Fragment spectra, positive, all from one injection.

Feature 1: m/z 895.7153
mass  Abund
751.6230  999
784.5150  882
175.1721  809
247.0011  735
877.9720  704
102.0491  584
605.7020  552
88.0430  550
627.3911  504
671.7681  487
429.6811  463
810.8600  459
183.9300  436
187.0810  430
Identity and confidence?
Tentative composition C55H100KO6+. Another ion of the same compound would help confirm this. Much of the strong signal is not assigned to this ion. RT = 42.4 min

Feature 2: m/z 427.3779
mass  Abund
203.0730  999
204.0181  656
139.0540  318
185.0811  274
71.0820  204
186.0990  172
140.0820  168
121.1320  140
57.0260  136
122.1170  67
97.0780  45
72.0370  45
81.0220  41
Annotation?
Composition C26H51O4+; not identified further. This scan alone may not settle the call. Much of the strong signal is not assigned to this ion. RT = 42.4 min

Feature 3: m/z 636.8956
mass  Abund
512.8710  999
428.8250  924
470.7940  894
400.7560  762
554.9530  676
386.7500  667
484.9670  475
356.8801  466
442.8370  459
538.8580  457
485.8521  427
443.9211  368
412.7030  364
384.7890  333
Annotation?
Likely inorganic or metal-containing ion. RT = 42.4 min

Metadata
Species: Homo sapiens
Instrument: Orbitrap Eclipse
Study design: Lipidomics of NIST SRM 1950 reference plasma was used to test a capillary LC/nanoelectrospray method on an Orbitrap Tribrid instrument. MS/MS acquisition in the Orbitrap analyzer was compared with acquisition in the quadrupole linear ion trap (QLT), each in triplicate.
Method: MS/MS in quadrupole linear ion trap
Material: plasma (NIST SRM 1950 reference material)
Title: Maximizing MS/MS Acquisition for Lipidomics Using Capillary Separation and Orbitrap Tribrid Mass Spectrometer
Tags: lipidomics, nanoLC, tribrid instrument
Accession: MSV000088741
